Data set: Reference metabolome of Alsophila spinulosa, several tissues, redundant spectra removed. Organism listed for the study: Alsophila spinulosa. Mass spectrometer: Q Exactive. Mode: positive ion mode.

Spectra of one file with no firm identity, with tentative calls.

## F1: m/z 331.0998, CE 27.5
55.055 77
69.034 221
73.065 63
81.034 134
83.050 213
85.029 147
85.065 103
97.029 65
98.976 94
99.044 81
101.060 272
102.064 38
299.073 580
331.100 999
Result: Losses from the precursor: CH4O to 299.073. By mass alone: 101.060 C5H9O2+, 99.044 C5H7O2+, 97.029 C5H5O2+, 85.065 C5H9O+, 85.029 C4H5O2+, 83.050 C5H7O+, 73.065 C4H9O+.

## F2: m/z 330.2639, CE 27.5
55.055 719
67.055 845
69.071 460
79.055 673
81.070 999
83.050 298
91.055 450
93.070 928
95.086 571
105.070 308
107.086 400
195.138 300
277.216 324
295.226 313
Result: Tentatively CCCCCC1OC1CC1OC1CCCCCCCC(=O)O or a related isomer (C18H32O4, [M+NH4]+).
Annotated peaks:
  m/z 295.226 C18H31O3+ loss of H2O + NH3
  m/z 277.216 C18H29O2+ loss of 2 H2O + NH3
  m/z 107.086 C8H11+
  m/z 105.070 C8H9+
  m/z 95.086 C7H11+
  m/z 93.070 C7H9+
  m/z 91.055 C7H7+
  m/z 83.050 C5H7O+
  m/z 81.070 C6H9+
  m/z 79.055 C6H7+
  m/z 69.071 C5H9+
  m/z 67.055 C5H7+
  m/z 55.055 C4H7+
Structure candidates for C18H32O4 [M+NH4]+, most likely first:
  CCCCCC1OC1CC1OC1CCCCCCCC(=O)O, p=41%
  something else, p=59%

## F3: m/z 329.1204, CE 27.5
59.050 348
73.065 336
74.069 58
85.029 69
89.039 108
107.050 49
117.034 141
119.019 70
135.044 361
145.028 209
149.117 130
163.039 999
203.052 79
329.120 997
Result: By mass alone: 149.117 C7H17O3+, 89.039 C7H5+, 85.029 C4H5O2+, 73.065 C4H9O+.

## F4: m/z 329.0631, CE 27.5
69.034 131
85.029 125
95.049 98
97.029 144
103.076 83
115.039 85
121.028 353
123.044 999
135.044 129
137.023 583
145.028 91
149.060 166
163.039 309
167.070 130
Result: Best ion formula, uncertain: C15H14NaO7+.
Annotated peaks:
  m/z 167.070 C9H11O3+
  m/z 163.039 C9H7O3+
  m/z 149.060 C9H9O2+
  m/z 145.028 C9H5O2+
  m/z 137.023 C7H5O3+
  m/z 135.044 C8H7O2+
  m/z 123.044 C7H7O2+
  m/z 121.028 C7H5O2+
  m/z 115.039 C5H7O3+
  m/z 97.029 C5H5O2+
  m/z 95.049 C6H7O+
  m/z 85.029 C4H5O2+
  m/z 69.034 C4H5O+
Structure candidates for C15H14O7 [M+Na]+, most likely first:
  Leucocyanidin, Oc1cc(O)c2c(c1)OC(c1ccc(O)c(O)c1)C(O)C2O, p=22%
  something else, p=78%

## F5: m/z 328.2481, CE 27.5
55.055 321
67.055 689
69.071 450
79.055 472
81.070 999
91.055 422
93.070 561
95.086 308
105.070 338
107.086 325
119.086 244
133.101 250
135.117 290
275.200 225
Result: Likely formula C18H30O4 ([M+NH4]+, ion C18H34NO4+).
Annotated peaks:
  m/z 275.200 C18H27O2+ loss of 2 H2O + NH3
  m/z 135.117 C10H15+
  m/z 133.101 C10H13+
  m/z 119.086 C9H11+
  m/z 107.086 C8H11+
  m/z 105.070 C8H9+
  m/z 95.086 C7H11+
  m/z 93.070 C7H9+
  m/z 91.055 C7H7+
  m/z 81.070 C6H9+
  m/z 79.055 C6H7+
  m/z 69.071 C5H9+
  m/z 67.055 C5H7+
  m/z 55.055 C4H7+

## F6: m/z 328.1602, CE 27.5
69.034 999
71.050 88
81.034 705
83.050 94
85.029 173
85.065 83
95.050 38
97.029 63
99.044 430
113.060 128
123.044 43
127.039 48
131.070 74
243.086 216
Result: Best ion formula, uncertain: C12H26NO9+.
Annotated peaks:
  m/z 243.086 C11H15O6+ loss of CH11NO3
  m/z 131.070 C6H11O3+
  m/z 127.039 C6H7O3+
  m/z 123.044 C7H7O2+
  m/z 113.060 C6H9O2+
  m/z 99.044 C5H7O2+
  m/z 97.029 C5H5O2+
  m/z 85.065 C5H9O+
  m/z 85.029 C4H5O2+
  m/z 83.050 C5H7O+
  m/z 81.034 C5H5O+
  m/z 71.050 C4H7O+
  m/z 69.034 C4H5O+
Structure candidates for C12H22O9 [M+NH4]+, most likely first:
  CC1OC(OC2C(O)C(O)OC(CO)C2O)C(O)CC1O, p=11%
  CC1CC(O)C(O)C(OC2C(CO)OC(O)C(O)C2O)O1, p=10%
  CC1OCC(OC2OC(CO)C(O)C(O)C2O)C(O)C1O, p=9%
  CC1OC(OC2C(O)OC(CO)C(O)C2O)CC(O)C1O, p=6%
  something else, p=64%

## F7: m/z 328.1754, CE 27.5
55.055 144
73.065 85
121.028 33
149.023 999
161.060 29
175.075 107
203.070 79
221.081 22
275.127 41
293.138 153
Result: Likely formula C16H22O6 ([M+NH4]+, ion C16H26NO6+).
Annotated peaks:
  m/z 293.138 C16H21O5+ loss of H2O + NH3
  m/z 275.127 C16H19O4+ loss of 2 H2O + NH3
  m/z 175.075 C11H11O2+
  m/z 149.023 C8H5O3+
  m/z 73.065 C4H9O+
  m/z 55.055 C4H7+
Structure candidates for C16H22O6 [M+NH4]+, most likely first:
  bis(2-hydroxy-2-methylpropyl) benzene-1,4-dicarboxylate, CC(C)(O)COC(=O)c1ccc(C(=O)OCC(C)(C)O)cc1, p=10%
  bis(3-hydroxybutan-2-yl) benzene-1,4-dicarboxylate, CC(O)C(C)OC(=O)c1ccc(C(=O)OC(C)C(C)O)cc1, p=4%
  bis(2-hydroxybutyl) benzene-1,4-dicarboxylate, CCC(O)COC(=O)c1ccc(C(=O)OCC(O)CC)cc1, p=3%
  something else, p=83%

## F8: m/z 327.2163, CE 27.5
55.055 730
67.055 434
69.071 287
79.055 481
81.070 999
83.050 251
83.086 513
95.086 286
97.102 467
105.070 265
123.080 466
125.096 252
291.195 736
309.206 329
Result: Best ion formula, uncertain: C18H31O5+.
Annotated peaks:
  m/z 309.206 C18H29O4+ loss of H2O
  m/z 291.195 C18H27O3+ loss of 2 H2O
  m/z 125.096 C8H13O+
  m/z 123.080 C8H11O+
  m/z 105.070 C8H9+
  m/z 97.102 C7H13+
  m/z 95.086 C7H11+
  m/z 83.086 C6H11+
  m/z 83.050 C5H7O+
  m/z 81.070 C6H9+
  m/z 79.055 C6H7+
  m/z 69.071 C5H9+
  m/z 67.055 C5H7+
  m/z 55.055 C4H7+

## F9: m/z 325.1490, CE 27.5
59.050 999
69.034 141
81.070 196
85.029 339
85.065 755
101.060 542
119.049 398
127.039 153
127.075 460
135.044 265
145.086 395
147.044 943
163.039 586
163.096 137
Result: Best ion formula, uncertain: C13H25O9+.
Annotated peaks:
  m/z 163.096 C7H15O4+
  m/z 163.039 C9H7O3+
  m/z 147.044 C9H7O2+
  m/z 145.086 C7H13O3+
  m/z 135.044 C8H7O2+
  m/z 127.075 C7H11O2+
  m/z 127.039 C6H7O3+
  m/z 119.049 C8H7O+
  m/z 101.060 C5H9O2+
  m/z 85.065 C5H9O+
  m/z 85.029 C4H5O2+
  m/z 81.070 C6H9+
  m/z 69.034 C4H5O+
  m/z 59.050 C3H7O+
Structure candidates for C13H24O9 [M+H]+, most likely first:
  CC1OC(CO)C(OC2OC(CO)C(O)C(O)C2O)CC1O, p=7%
  CCC(O)(C(=O)OC)C(C)OC1OC(CO)C(O)C(O)C1O, p=6%
  COCC1OCCC(OC2OC(CO)C(O)C(O)C2O)C1O, p=5%
  CC1OC(C)C(OC2OC(CO)C(O)C(O)C2O)C(O)C1O, p=4%
  something else, p=78%

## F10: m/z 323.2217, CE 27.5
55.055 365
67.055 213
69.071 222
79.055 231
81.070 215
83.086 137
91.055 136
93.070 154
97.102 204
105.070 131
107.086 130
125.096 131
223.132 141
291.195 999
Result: A weak lead: FA 18:4;O2 methyl ester, C19H30O4, [M+H]+.
Annotated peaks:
  m/z 291.195 C18H27O3+ loss of CH4O
  m/z 223.132 C13H19O3+
  m/z 125.096 C8H13O+
  m/z 107.086 C8H11+
  m/z 105.070 C8H9+
  m/z 97.102 C7H13+
  m/z 93.070 C7H9+
  m/z 91.055 C7H7+
  m/z 83.086 C6H11+
  m/z 81.070 C6H9+
  m/z 79.055 C6H7+
  m/z 69.071 C5H9+
  m/z 67.055 C5H7+
  m/z 55.055 C4H7+

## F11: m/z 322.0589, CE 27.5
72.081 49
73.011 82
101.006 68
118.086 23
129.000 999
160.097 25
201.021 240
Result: Ranked ion formulas (unconfirmed): C11H16NO8S+ (score 0.90, explains 93%). If right, neutral C11H15NO8S, [M+H]+. If C11H16NO8S+: fragments: 201.021 C8H9O4S+, 129.000 C5H5O2S+, 101.006 C4H5OS+, 73.011 C3H5S+, 72.081 C4H10N+.

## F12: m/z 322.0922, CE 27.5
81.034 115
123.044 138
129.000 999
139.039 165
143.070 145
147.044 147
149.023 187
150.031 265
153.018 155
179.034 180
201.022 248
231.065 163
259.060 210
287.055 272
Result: Ion formula C15H16NO7+; adduct and structure open.
Annotated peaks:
  m/z 287.055 C15H11O6+ loss of H2O + NH3
  m/z 259.060 C14H11O5+ loss of CH5NO2
  m/z 231.065 C13H11O4+ loss of C2H5NO3
  m/z 179.034 C9H7O4+
  m/z 153.018 C7H5O4+
  m/z 150.031 C8H6O3+•
  m/z 149.023 C8H5O3+
  m/z 147.044 C9H7O2+
  m/z 143.070 C7H11O3+
  m/z 139.039 C7H7O3+
  m/z 123.044 C7H7O2+
  m/z 81.034 C5H5O+

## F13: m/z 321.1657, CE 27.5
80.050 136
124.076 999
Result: Best ion formula, uncertain: C13H25N2O7+.
Annotated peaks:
  m/z 124.076 C7H10NO+
  m/z 80.050 C5H6N+
Structure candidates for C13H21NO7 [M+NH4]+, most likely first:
  (3,6-diacetyloxy-5-amino-4-methyloxan-2-yl)methyl acetate, CC(=O)OCC1OC(OC(C)=O)C(N)C(C)C1OC(C)=O, p=7%
  (4,6-diacetyloxy-5-amino-3-methyloxan-2-yl)methyl acetate, CC(=O)OCC1OC(OC(C)=O)C(N)C(OC(C)=O)C1C, p=3%
  (3,4-diacetyloxy-5-amino-6-methyloxan-2-yl)methyl acetate, CC(=O)OCC1OC(C)C(N)C(OC(C)=O)C1OC(C)=O, p=3%
  something else, p=87%

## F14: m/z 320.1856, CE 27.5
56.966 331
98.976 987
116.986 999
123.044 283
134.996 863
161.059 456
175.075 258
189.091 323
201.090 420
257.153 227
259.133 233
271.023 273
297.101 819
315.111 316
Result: Likely formula C18H22O4 ([M+NH4]+, ion C18H26NO4+).

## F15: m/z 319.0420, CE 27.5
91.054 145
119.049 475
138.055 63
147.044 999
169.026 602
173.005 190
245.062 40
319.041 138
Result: Likely Coutaric acid, O=C(C=Cc1ccc(O)cc1)OC(C(=O)O)C(O)C(=O)O (C13H12O8, [M+Na]+).
Annotated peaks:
  m/z 319.041 precursor
  m/z 173.005 C4H6NaO6+
  m/z 169.026 C9H6NaO2+
  m/z 147.044 C9H7O2+ coumaroyl acylium
  m/z 119.049 C8H7O+ (*C=Cc1ccc(O)cc1)
  m/z 91.054 C7H7+ benzyl/tropylium
Structure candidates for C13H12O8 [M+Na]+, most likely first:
  Coutaric acid, O=C(C=Cc1ccc(O)cc1)OC(C(=O)O)C(O)C(=O)O, p=73%
  O=C(C=Cc1ccc(O)cc1)OC(=O)C(O)C(O)C(=O)O, p=3%
  something else, p=24%

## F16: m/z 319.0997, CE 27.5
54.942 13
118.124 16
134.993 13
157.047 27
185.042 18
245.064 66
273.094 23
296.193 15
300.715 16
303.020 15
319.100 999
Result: Best ion formula, uncertain: C11H20NaO9+.
Annotated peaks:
  m/z 319.100 precursor
  m/z 245.064 C8H14NaO7+ loss of C3H6O2
  m/z 185.042 C6H10NaO5+
  m/z 157.047 C5H10NaO4+
  m/z 134.993 C3H3O6+

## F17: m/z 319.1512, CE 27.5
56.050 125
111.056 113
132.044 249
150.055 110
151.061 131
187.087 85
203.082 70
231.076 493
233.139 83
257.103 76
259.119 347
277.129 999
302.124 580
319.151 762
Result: Losses from the precursor: NH3 to 302.124. Ranked ion formulas (unconfirmed): C14H19N6O3+ (score 0.83, explains 92%). If right, neutral C14H18N6O3, [M+H]+. If C14H19N6O3+: fragment formulas: 302.124 C14H16N5O3+, 277.129 C13H17N4O3+, 259.119 C13H15N4O2+, 257.103 C13H13N4O2+, 233.139 C12H17N4O+, 231.076 C12H11N2O3+, 203.082 C11H11N2O2+, 187.087 C11H11N2O+, 151.061 C6H7N4O+, 150.055 C8H8NO2+, 132.044 C8H6NO+, 111.056 C5H7N2O+, 56.050 C3H6N+.

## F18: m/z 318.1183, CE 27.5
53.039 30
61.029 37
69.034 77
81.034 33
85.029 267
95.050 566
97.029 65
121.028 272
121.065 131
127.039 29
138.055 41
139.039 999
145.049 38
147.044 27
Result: Tentatively Benzoic acid + 1O, O-Hex, O=C(O)c1ccc(OC2OC(CO)C(O)C(O)C2O)cc1 or a related isomer (C13H16O8, [M+NH4]+).
Annotated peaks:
  m/z 139.039 C7H7O3+
  m/z 121.065 C8H9O+
  m/z 121.028 C7H5O2+
  m/z 97.029 C5H5O2+
  m/z 95.050 C6H7O+
  m/z 85.029 C4H5O2+
  m/z 69.034 C4H5O+
Structure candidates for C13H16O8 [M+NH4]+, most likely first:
  Benzoic acid + 1O, O-Hex, O=C(O)c1ccc(OC2OC(CO)C(O)C(O)C2O)cc1, p=14%
  glucosyl salicylate, O=C(OC1OC(CO)C(O)C(O)C1O)c1ccccc1O, p=4%
  1-(4-Hydroxybenzoyl)glucose, O=C(OC1OC(CO)C(O)C(O)C1O)c1ccc(O)cc1, p=4%
  something else, p=78%

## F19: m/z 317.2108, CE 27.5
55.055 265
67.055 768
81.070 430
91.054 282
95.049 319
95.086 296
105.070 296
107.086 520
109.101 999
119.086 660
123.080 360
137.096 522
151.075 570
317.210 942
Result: Likely formula C20H28O3 ([M+H]+, ion C20H29O3+).
Annotated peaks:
  m/z 317.210 precursor
  m/z 151.075 C9H11O2+
  m/z 137.096 C9H13O+
  m/z 123.080 C8H11O+
  m/z 119.086 C9H11+
  m/z 109.101 C8H13+
  m/z 107.086 C8H11+
  m/z 105.070 C8H9+
  m/z 95.086 C7H11+
  m/z 95.049 C6H7O+
  m/z 91.054 C7H7+
  m/z 81.070 C6H9+
  m/z 67.055 C5H7+
  m/z 55.055 C4H7+
Structure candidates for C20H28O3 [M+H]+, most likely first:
  hydroxyretinoate, CC(C=CC1=C(C)C(O)CCC1(C)C)=CC=CC(C)=CC(=O)O, p=18%
  CC(C=CC1=C(C)C(=O)C(O)CC1(C)C)=CC=CC(C)=CCO, p=7%
  CC(C=CC=C(C)C=CC(=O)C1(C)CC(O)CC1(C)C)=CC=O, p=5%
  CC(C=CC=C(C)C=CC12OC1(C)CC(O)CC2(C)C)=CC=O (in silico), p=3%
  something else, p=67%

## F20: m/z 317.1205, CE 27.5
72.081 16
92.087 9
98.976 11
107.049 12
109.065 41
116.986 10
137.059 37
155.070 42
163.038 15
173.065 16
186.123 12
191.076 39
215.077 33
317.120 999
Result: By mass alone: 109.065 C7H9O+, 107.049 C7H7O+.

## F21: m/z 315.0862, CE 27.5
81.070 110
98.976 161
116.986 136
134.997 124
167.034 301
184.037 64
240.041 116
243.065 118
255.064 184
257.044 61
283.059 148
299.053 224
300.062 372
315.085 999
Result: [M+H]+ of C17H14O6; probably Odoratin, COc1ccc(-c2coc3cc(O)c(OC)cc3c2=O)cc1O or a near isomer. Class: Isoflavonoids.
Annotated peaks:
  m/z 315.085 precursor
  m/z 300.062 C16H12O6+•
  m/z 257.044 C14H9O5+ loss of C3H6O
  m/z 255.064 C15H11O4+ loss of C2H4O2
  m/z 243.065 C14H11O4+ loss of C3H4O2
  m/z 240.041 C14H8O4+•
  m/z 184.037 C8H8O5+•
  m/z 167.034 C8H7O4+
  m/z 81.070 C6H9+
Structure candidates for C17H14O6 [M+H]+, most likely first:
  7,3'-Di-O-methylorobol, COc1cc(O)c2c(=O)c(-c3ccc(O)c(OC)c3)coc2c1, p=8%
  Odoratin, COc1ccc(-c2coc3cc(O)c(OC)cc3c2=O)cc1O, p=4%
  something else, p=88%

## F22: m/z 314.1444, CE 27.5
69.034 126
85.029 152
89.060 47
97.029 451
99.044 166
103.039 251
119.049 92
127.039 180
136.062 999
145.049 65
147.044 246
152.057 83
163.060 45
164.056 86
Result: By mass alone: 164.056 C6H6N5O+, 136.062 C5H6N5+, 103.039 C4H7O3+, 99.044 C5H7O2+, 97.029 C5H5O2+, 85.029 C4H5O2+. Often a marker: 136.062 (protonated adenine); isomers are possible.

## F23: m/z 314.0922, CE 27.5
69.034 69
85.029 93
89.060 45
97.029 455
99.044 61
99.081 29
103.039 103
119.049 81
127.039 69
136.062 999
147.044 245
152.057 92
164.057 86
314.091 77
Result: [M+H]+ of C11H15N5O4S; best candidate, uncertain: 5'-Deoxy-5'-(methylsulfinyl)adenosine, C[S+]([O-])CC1OC(n2cnc3c(N)ncnc32)C(O)C1O. Class: 5'-deoxyribonucleosides.
Annotated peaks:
  m/z 314.091 precursor
  m/z 164.057 C6H6N5O+
  m/z 152.057 C5H6N5O+
  m/z 136.062 C5H6N5+
  m/z 127.039 C6H7O3+
  m/z 119.049 C8H7O+
  m/z 103.039 C4H7O3+
  m/z 99.044 C5H7O2+
  m/z 97.029 C5H5O2+
  m/z 89.060 C4H9O2+
  m/z 85.029 C4H5O2+
  m/z 69.034 C4H5O+
Structure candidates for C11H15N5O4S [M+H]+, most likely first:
  5'-Deoxy-5'-(methylsulfinyl)adenosine, C[S+]([O-])CC1OC(n2cnc3c(N)ncnc32)C(O)C1O, p=68%
  something else, p=32%

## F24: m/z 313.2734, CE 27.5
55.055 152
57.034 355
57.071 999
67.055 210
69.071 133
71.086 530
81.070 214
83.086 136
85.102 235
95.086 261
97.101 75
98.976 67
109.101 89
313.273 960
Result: Likely the lipid MG 16:0 (C19H38O4, [M+H-H2O]+).
Annotated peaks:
  m/z 313.273 precursor
  m/z 109.101 C8H13+
  m/z 97.101 C7H13+
  m/z 95.086 C7H11+
  m/z 85.102 C6H13+
  m/z 83.086 C6H11+
  m/z 81.070 C6H9+
  m/z 71.086 C5H11+
  m/z 69.071 C5H9+
  m/z 67.055 C5H7+
  m/z 57.071 C4H9+
  m/z 57.034 C3H5O+
  m/z 55.055 C4H7+

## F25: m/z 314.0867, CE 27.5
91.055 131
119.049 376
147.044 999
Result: Best ion formula, uncertain: C13H16NO8+.
Annotated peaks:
  m/z 147.044 C9H7O2+
  m/z 119.049 C8H7O+
  m/z 91.055 C7H7+

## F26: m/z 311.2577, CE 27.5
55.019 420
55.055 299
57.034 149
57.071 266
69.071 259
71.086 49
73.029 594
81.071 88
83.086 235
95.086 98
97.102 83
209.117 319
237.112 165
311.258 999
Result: A weak lead: MG 16:1, C19H36O4, [M+H-H2O]+.
Annotated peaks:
  m/z 311.258 precursor
  m/z 97.102 C7H13+
  m/z 95.086 C7H11+
  m/z 83.086 C6H11+
  m/z 81.071 C6H9+
  m/z 73.029 C3H5O2+
  m/z 71.086 C5H11+
  m/z 69.071 C5H9+
  m/z 57.071 C4H9+
  m/z 57.034 C3H5O+
  m/z 55.055 C4H7+
  m/z 55.019 C3H3O+

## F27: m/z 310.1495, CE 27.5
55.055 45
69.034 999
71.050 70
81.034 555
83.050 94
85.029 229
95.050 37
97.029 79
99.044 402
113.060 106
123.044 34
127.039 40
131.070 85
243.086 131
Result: Likely formula C12H20O8 ([M+NH4]+, ion C12H24NO8+).
Annotated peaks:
  m/z 243.086 C11H15O6+ loss of CH9NO2
  m/z 131.070 C6H11O3+
  m/z 127.039 C6H7O3+
  m/z 113.060 C6H9O2+
  m/z 99.044 C5H7O2+
  m/z 97.029 C5H5O2+
  m/z 85.029 C4H5O2+
  m/z 83.050 C5H7O+
  m/z 81.034 C5H5O+
  m/z 71.050 C4H7O+
  m/z 69.034 C4H5O+
  m/z 55.055 C4H7+

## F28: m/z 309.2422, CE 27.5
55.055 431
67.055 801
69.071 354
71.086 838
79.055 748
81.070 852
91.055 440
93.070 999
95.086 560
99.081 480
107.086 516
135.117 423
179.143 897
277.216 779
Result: A weak lead: FA 18:3;O methyl ester, C19H32O3, [M+H]+.
Annotated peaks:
  m/z 277.216 C18H29O2+ loss of CH4O
  m/z 179.143 C12H19O+
  m/z 135.117 C10H15+
  m/z 107.086 C8H11+
  m/z 99.081 C6H11O+
  m/z 95.086 C7H11+
  m/z 93.070 C7H9+
  m/z 91.055 C7H7+
  m/z 81.070 C6H9+
  m/z 79.055 C6H7+
  m/z 71.086 C5H11+
  m/z 69.071 C5H9+
  m/z 67.055 C5H7+
  m/z 55.055 C4H7+

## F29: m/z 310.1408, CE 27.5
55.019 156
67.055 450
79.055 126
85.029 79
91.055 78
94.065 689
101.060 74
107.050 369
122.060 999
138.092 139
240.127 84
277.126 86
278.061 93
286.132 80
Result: By mass alone: 138.092 C8H12NO+, 122.060 C7H8NO+, 107.050 C7H7O+, 94.065 C6H8N+, 91.055 C7H7+, 85.029 C4H5O2+.
